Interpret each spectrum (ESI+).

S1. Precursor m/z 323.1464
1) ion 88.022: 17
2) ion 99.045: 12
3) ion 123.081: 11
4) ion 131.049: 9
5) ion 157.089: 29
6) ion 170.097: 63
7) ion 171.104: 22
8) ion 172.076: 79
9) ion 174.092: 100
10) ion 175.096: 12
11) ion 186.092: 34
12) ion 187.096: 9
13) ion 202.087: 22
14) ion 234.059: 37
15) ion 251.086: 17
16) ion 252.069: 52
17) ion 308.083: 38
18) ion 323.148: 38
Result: Fragments with one fitting formula: 99.045 C5H7O2+. No confident formula. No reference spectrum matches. RT 18.9 min.

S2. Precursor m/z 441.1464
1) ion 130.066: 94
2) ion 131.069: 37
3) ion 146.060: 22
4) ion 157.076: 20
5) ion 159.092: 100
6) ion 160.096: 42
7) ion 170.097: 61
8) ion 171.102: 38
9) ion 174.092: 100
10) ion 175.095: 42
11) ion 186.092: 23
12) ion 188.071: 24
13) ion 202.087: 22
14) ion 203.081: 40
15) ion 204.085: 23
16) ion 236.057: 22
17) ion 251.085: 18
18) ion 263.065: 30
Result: Fragments with one fitting formula: 159.092 C10H11N2+, 157.076 C10H9N2+, 130.066 C9H8N+. Possible markers: 159.092 (tryptophan immonium), 130.066 (indole methylene). No confident formula. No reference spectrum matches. RT 18.9 min.

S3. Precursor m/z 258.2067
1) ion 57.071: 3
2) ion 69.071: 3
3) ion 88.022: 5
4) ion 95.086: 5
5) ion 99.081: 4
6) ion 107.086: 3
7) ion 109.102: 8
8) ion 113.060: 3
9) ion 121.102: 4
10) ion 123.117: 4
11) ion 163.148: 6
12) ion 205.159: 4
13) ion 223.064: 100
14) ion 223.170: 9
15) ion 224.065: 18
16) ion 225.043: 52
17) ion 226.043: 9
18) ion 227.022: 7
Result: Tentative composition C14H28NO3+. Much of the strong signal is not assigned to this ion. RT 18.9 min.

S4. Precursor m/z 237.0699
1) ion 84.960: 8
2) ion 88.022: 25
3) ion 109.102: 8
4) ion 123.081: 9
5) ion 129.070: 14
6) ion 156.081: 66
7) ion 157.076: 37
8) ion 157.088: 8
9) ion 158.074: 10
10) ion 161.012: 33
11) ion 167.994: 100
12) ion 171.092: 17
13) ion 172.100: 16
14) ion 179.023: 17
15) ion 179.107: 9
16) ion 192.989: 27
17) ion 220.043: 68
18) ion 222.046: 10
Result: Tentative composition C11H13N2O2S+. This ion alone may not settle the call. RT 18.9 min.
Peak assignments: 220.043 C11H10NO2S+ loss of NH3; 172.100 C11H12N2+•; 158.074 C11H10O+•; 157.076 C10H9N2+ loss of CH4O2S; 156.081 C11H10N+ loss of H3NO2S; 129.070 C10H9+; 123.081 C8H11O+; 109.102 C8H13+; 88.022 C3H6NS+

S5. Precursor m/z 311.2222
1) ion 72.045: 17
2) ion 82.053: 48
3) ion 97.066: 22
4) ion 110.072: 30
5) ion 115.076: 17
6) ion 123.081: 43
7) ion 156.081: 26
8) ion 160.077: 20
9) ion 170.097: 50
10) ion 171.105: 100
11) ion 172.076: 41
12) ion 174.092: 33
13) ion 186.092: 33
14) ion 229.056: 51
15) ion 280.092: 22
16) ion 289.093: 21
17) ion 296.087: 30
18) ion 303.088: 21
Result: Tentative composition C18H31O4+. The call may need more than this one scan. Much of the strong signal is not assigned to this ion. RT 18.9 min.

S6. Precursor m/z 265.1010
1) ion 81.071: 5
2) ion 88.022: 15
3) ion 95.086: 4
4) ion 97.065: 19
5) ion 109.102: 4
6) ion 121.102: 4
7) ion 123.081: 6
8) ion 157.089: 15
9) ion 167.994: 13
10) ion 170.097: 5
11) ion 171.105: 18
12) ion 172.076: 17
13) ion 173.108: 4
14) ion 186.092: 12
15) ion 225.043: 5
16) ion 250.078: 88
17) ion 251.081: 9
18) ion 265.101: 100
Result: Tentative composition C13H17N2O2S+. RT 19.0 min.
Peak assignments: 265.101 C13H17N2O2S+ precursor; 250.078 C12H14N2O2S+•; 186.092 C12H12NO+ loss of CH5NOS; 172.076 C11H10NO+ loss of C2H7NOS; 157.089 C11H11N+•; 123.081 C8H11O+; 121.102 C9H13+; 109.102 C8H13+; 97.065 C6H9O+; 95.086 C7H11+; 88.022 C3H6NS+; 81.071 C6H9+

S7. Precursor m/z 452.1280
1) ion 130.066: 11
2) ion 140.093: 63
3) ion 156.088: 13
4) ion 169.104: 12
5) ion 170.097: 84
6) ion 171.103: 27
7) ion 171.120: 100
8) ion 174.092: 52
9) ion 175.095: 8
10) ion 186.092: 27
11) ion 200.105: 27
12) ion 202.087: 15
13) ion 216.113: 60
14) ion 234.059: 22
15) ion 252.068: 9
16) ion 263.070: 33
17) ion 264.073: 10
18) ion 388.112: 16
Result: Neutral losses: CH2O2 + H2O to 388.112. Fragments with one fitting formula: 130.066 C9H8N+. No confident formula. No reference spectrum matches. RT 19.0 min.

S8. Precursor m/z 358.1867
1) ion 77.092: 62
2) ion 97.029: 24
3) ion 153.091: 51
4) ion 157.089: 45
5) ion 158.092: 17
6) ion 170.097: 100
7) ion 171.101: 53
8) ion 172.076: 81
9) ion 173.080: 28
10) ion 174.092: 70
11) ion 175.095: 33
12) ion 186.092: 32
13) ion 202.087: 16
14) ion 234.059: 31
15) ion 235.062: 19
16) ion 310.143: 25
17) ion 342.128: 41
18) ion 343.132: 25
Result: Fragments with one fitting formula: 97.029 C5H5O2+. Formula candidates: C17H28NO7+ (score 0.44, explains 47%). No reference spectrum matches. RT 19.0 min.

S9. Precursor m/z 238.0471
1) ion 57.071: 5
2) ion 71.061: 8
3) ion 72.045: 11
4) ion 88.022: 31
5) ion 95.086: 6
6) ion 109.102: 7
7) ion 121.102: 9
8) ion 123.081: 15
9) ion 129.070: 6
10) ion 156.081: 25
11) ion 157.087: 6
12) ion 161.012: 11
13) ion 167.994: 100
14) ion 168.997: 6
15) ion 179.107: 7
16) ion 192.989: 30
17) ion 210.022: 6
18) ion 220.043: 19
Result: Likely formula C10H11N3S2 ([M+H]+, ion C10H12N3S2+). RT 19.0 min.
Possible structures for C10H11N3S2 [M+H]+ (probability): 3-(1,3-benzothiazol-2-yl)-1,1-dimethylthiourea, CN(C)C(=S)Nc1nc2ccccc2s1: 20%; none of these: 80%
Peak assignments: 192.989 C8H5N2S2+ loss of C2H7N; 167.994 C7H6NS2+ loss of C3H6N2; 88.022 C3H6NS+; 71.061 C3H7N2+; 57.071 C4H9+

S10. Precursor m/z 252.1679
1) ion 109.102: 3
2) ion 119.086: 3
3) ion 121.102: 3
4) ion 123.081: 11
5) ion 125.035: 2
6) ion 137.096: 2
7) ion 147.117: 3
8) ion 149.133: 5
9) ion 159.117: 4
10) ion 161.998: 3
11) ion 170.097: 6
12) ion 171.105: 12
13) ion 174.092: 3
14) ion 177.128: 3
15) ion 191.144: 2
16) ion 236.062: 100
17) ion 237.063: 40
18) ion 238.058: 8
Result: No confident formula. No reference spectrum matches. RT 19.0 min.

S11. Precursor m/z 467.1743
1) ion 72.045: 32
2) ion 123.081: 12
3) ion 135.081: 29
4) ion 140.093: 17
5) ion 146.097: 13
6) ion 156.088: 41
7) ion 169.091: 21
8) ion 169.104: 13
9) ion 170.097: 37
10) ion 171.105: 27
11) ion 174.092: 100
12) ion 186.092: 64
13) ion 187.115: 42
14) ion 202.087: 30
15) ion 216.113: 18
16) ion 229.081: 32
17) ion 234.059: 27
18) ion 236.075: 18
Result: Fragments with one fitting formula: 146.097 C10H12N+, 123.081 C8H11O+, 72.045 C3H6NO+. No confident formula. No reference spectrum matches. RT 19.0 min.

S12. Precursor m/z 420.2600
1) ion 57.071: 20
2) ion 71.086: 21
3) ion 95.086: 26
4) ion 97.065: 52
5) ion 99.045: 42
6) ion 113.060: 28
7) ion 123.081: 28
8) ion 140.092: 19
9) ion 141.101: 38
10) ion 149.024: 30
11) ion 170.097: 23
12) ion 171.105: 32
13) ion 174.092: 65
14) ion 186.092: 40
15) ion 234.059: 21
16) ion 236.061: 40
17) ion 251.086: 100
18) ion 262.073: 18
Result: Fragments with one fitting formula: 123.081 C8H11O+, 113.060 C6H9O2+, 99.045 C5H7O2+, 97.065 C6H9O+, 95.086 C7H11+, 71.086 C5H11+, 57.071 C4H9+. No confident formula. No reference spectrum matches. RT 19.0 min.

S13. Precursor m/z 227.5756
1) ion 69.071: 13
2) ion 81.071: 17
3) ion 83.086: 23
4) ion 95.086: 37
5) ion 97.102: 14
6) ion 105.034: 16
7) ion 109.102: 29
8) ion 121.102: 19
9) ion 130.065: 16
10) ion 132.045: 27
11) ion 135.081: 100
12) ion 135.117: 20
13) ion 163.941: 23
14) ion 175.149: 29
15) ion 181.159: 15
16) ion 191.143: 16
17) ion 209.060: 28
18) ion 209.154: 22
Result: No confident formula. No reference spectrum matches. RT 19.0 min.

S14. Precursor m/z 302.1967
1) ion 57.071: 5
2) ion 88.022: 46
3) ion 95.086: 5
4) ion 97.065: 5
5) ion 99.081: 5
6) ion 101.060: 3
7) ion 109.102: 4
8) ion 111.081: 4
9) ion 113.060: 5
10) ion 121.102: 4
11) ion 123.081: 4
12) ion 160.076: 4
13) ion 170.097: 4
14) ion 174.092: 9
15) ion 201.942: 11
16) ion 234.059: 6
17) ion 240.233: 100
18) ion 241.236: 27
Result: Likely formula C15H24O5 ([M+NH4]+, ion C15H28NO5+). Much of the strong signal is not assigned to this ion. RT 19.0 min.

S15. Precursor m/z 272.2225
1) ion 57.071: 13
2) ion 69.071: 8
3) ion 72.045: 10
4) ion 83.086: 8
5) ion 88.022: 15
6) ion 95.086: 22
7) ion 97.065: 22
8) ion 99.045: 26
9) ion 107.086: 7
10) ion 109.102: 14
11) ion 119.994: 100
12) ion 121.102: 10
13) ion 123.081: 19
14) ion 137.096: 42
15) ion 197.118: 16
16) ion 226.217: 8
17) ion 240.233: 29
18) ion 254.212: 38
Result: The ion is C15H30NO3+. RT 19.0 min.
Peak assignments: 254.212 C15H28NO2+ loss of H2O; 226.217 C14H28NO+ loss of CH2O2; 137.096 C9H13O+; 123.081 C8H11O+; 121.102 C9H13+; 109.102 C8H13+; 107.086 C8H11+; 99.045 C5H7O2+; 97.065 C6H9O+; 95.086 C7H11+; 83.086 C6H11+; 69.071 C5H9+; 57.071 C4H9+

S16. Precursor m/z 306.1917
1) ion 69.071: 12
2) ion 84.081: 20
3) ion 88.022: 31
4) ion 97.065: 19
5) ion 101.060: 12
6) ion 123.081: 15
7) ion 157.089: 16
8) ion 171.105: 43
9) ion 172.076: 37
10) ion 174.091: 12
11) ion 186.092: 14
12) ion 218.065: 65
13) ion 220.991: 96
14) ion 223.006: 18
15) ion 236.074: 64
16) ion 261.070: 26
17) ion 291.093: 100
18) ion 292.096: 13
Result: Fragments with one fitting formula: 101.060 C5H9O2+, 97.065 C6H9O+, 84.081 C5H10N+, 69.071 C5H9+. Possible markers: 84.081 (lysine or pipecolate immonium). No confident formula. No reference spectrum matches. RT 19.0 min.

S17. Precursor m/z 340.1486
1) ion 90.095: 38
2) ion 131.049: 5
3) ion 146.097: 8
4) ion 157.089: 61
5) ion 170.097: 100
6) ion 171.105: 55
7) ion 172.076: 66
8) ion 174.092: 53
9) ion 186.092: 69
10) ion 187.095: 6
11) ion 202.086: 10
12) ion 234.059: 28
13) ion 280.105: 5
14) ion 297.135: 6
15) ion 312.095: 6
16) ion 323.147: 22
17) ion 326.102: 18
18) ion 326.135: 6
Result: Fragments with one fitting formula: 146.097 C10H12N+. No confident formula. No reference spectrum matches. RT 19.0 min.

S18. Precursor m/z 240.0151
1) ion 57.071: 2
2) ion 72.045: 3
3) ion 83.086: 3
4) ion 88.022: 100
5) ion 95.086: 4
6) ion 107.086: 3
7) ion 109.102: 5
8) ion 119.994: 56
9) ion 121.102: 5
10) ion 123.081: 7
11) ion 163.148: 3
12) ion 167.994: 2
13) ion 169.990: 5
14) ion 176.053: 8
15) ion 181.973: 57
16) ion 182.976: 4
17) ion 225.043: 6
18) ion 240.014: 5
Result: Tentative composition C10H10NO2S2+. RT 19.0 min.
Peak assignments: 240.014 C10H10NO2S2+ precursor; 181.973 C7H4NOS2+ loss of C3H6O; 176.053 C10H10NS+ loss of O2S; 119.994 C3H6NS2+; 88.022 C3H6NS+

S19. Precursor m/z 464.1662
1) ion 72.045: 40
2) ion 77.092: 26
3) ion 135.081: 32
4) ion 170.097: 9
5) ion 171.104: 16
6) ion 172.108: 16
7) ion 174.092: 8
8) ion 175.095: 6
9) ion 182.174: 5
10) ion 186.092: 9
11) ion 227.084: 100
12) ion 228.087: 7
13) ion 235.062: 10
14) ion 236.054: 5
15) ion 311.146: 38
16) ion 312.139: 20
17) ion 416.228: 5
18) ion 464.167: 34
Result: Fragments with one fitting formula: 72.045 C3H6NO+. No confident formula. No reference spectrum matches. RT 19.0 min.

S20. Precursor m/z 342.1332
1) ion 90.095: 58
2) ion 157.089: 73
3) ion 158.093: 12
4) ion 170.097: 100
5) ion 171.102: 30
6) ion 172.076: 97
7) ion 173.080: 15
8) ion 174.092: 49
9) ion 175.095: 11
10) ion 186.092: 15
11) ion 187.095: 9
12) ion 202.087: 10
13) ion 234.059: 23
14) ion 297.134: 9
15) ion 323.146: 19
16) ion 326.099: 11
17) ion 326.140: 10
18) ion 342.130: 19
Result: No confident formula. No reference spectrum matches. RT 19.0 min.

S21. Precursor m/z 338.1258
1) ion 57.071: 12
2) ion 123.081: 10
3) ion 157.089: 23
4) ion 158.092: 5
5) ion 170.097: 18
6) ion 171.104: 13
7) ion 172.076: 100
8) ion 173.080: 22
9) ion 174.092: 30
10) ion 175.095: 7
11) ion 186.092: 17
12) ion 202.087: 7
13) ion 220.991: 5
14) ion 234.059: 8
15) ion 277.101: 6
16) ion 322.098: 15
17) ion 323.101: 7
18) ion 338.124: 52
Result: Fragments with one fitting formula: 123.081 C8H11O+, 57.071 C4H9+. No confident formula. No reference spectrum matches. RT 19.0 min.

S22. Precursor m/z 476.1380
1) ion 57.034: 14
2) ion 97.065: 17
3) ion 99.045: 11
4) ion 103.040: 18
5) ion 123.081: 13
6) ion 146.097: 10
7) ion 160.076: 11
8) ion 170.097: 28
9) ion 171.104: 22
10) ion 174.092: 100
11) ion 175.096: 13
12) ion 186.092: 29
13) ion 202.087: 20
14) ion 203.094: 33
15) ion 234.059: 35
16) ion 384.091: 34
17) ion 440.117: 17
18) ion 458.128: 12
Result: Neutral losses: H2O to 458.128, 2 H2O to 440.117. Formula candidates: C23H26NO8S+ (score 0.54, explains 96%); C17H27NNaO13+ (score 0.43, explains 96%). Top candidate: [M+H]+ of C23H25NO8S. If C23H26NO8S+: main product ions: 458.128 C23H24NO7S+, 440.117 C23H22NO6S+, 384.091 C20H18NO5S+, 234.059 C12H12NO2S+, 202.087 C12H12NO2+, 186.092 C12H12NO+, 160.076 C10H10NO+, 146.097 C10H12N+, 123.081 C8H11O+, 103.040 C4H7O3+, 99.045 C5H7O2+, 97.065 C6H9O+, 57.034 C3H5O+. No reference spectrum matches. RT 19.0 min.

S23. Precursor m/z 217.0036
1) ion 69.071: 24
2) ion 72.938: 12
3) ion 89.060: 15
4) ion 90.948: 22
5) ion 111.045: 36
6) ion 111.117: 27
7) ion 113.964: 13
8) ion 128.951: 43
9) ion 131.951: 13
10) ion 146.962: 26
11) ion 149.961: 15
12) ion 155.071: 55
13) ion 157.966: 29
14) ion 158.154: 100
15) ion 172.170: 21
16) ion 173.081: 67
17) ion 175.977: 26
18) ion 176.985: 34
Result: Reads as inorganic or metal-containing ion. RT 19.0 min.

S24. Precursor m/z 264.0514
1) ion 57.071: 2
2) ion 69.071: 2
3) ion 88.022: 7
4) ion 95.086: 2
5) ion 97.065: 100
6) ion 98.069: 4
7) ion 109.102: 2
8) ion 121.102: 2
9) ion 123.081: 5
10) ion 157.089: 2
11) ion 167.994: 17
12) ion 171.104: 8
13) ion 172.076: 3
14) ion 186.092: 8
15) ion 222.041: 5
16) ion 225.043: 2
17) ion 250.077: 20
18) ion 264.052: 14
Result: Likely formula C13H13NOS2 ([M+H]+, ion C13H14NOS2+). Class: Benzothiazoles. RT 19.0 min.
Possible structures for C13H13NOS2 [M+H]+ (probability): 2-(1,3-benzothiazol-2-ylsulfanyl)cyclohexan-1-one, O=C1CCCCC1Sc1nc2ccccc2s1: 38%; 3-(1,3-benzothiazol-2-ylsulfanyl)-2-methylcyclopentan-1-one, CC1C(=O)CCC1Sc1nc2ccccc2s1: 11%; 3-(1,3-benzothiazol-2-ylsulfanyl)cyclohexan-1-one, O=C1CCCC(Sc2nc3ccccc3s2)C1: 9%; 4-(1,3-benzothiazol-2-ylsulfanyl)cyclohexan-1-one, O=C1CCC(Sc2nc3ccccc3s2)CC1: 5%; none of these: 37%
Peak assignments: 264.052 C13H14NOS2+ precursor; 222.041 C11H12NS2+ loss of C2H2O; 186.092 C12H12NO+ loss of CH2S2; 167.994 C7H6NS2+ loss of C6H8O; 123.081 C8H11O+; 97.065 C6H9O+; 88.022 C3H6NS+

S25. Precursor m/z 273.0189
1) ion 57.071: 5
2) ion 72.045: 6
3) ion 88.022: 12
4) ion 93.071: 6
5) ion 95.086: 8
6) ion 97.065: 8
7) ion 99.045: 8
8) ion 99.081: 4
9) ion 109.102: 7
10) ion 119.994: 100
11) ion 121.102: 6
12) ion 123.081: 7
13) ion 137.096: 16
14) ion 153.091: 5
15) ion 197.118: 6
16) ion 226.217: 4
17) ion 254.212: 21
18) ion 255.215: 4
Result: Tentative composition C10H13N2OS3+. This ion alone may not settle the call. RT 19.0 min.
Peak assignments: 137.096 C9H13O+; 123.081 C8H11O+; 121.102 C9H13+; 119.994 C3H6NS2+; 109.102 C8H13+; 97.065 C6H9O+; 95.086 C7H11+; 93.071 C7H9+; 88.022 C3H6NS+; 72.045 C3H6NO+; 57.071 C4H9+

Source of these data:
Source given for the study: environmental samples
Material: fracking fluid
Method: amino acid targeted analysis
Title: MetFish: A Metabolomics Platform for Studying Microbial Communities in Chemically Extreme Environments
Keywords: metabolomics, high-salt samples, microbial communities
